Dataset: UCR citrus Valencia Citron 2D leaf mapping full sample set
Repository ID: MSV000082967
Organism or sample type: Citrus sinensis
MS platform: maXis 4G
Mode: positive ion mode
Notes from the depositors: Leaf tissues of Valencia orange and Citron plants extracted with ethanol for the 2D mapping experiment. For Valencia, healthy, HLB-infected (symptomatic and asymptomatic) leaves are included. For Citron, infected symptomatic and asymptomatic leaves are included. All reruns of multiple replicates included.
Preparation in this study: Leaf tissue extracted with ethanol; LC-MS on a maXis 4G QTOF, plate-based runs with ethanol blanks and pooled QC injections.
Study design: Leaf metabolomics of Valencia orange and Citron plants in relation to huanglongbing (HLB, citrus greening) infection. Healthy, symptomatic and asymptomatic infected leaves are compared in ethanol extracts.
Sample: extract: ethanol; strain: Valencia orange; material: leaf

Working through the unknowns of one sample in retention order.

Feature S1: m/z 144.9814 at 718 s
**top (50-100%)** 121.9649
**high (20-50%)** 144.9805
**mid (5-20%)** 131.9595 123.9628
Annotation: Likely inorganic or metal-containing ion.

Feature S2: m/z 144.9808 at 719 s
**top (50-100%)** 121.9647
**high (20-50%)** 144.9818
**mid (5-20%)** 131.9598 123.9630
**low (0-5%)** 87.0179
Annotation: Likely inorganic or metal-containing ion.

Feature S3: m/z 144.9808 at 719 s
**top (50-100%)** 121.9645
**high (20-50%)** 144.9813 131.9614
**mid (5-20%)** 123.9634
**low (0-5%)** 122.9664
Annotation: Likely inorganic or metal-containing ion.

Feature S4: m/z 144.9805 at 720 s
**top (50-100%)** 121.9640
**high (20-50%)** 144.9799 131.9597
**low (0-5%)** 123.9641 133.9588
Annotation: Ion formula probably C2H7ClO3P+. This scan alone may not settle the call. Much of the strong signal is not assigned to this ion.

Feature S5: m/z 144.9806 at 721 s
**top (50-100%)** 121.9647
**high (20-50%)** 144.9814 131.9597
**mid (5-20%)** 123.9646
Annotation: Ion formula probably C2H7ClO3P+. This scan alone may not settle the call. Much of the strong signal is not assigned to this ion.

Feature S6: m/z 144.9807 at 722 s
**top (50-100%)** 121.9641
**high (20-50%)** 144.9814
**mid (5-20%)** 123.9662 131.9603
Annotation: Ion formula probably C2H7ClO3P+. This scan alone may not settle the call. Much of the strong signal is not assigned to this ion.

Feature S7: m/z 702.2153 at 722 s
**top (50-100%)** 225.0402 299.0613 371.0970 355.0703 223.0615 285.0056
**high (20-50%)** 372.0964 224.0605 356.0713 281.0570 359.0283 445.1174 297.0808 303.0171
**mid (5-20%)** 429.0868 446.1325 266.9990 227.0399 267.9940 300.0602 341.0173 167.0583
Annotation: Likely siloxane background ion. This scan alone may not settle the call.

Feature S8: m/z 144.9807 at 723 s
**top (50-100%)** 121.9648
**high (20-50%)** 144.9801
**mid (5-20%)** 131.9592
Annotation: Ion formula probably C2H7ClO3P+. This scan alone may not settle the call. Much of the strong signal is not assigned to this ion.

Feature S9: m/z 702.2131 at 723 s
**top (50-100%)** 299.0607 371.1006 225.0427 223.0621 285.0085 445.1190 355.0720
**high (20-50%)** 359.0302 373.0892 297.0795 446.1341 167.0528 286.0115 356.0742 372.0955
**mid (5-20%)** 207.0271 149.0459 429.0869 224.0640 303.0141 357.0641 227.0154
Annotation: Likely siloxane background ion.

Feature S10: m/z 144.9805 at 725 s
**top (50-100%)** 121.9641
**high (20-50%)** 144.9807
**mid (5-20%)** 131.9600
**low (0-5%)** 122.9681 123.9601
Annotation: Likely inorganic or metal-containing ion. This scan alone may not settle the call.

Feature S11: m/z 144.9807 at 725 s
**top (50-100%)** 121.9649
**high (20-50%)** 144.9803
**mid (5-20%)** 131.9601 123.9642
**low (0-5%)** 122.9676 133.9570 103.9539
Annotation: Likely inorganic or metal-containing ion.

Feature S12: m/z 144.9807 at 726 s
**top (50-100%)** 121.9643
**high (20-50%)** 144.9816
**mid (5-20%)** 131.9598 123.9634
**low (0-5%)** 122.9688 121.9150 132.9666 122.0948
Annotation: Likely inorganic or metal-containing ion.

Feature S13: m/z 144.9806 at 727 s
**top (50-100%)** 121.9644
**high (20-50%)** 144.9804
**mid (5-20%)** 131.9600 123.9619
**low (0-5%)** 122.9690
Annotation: Likely inorganic or metal-containing ion. This scan alone may not settle the call.

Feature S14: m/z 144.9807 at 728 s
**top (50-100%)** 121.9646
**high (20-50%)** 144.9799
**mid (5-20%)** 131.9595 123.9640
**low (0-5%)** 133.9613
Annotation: Likely inorganic or metal-containing ion. This scan alone may not settle the call.

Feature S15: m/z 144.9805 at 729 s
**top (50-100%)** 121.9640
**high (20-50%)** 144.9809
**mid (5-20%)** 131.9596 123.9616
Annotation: Likely inorganic or metal-containing ion. This scan alone may not settle the call.

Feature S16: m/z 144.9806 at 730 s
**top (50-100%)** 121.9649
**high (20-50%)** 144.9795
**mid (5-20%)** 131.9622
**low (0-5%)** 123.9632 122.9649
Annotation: Likely inorganic or metal-containing ion. This scan alone may not settle the call.

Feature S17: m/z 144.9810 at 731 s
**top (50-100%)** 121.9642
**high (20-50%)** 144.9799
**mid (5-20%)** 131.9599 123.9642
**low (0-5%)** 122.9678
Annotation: Likely inorganic or metal-containing ion.

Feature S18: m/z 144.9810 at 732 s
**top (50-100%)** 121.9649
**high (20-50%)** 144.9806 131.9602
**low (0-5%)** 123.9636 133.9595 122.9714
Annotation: Likely inorganic or metal-containing ion.

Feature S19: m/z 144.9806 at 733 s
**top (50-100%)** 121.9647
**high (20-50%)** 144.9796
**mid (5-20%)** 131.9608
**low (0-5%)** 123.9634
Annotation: Likely inorganic or metal-containing ion. This scan alone may not settle the call.

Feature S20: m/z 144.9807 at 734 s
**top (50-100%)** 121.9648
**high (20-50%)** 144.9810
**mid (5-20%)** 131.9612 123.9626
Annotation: Likely inorganic or metal-containing ion.

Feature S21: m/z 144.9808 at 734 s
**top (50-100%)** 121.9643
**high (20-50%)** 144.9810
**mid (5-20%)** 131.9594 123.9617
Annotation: Likely inorganic or metal-containing ion.

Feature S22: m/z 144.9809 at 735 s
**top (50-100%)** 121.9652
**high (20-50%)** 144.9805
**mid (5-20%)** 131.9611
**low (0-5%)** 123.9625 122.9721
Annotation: Likely inorganic or metal-containing ion.
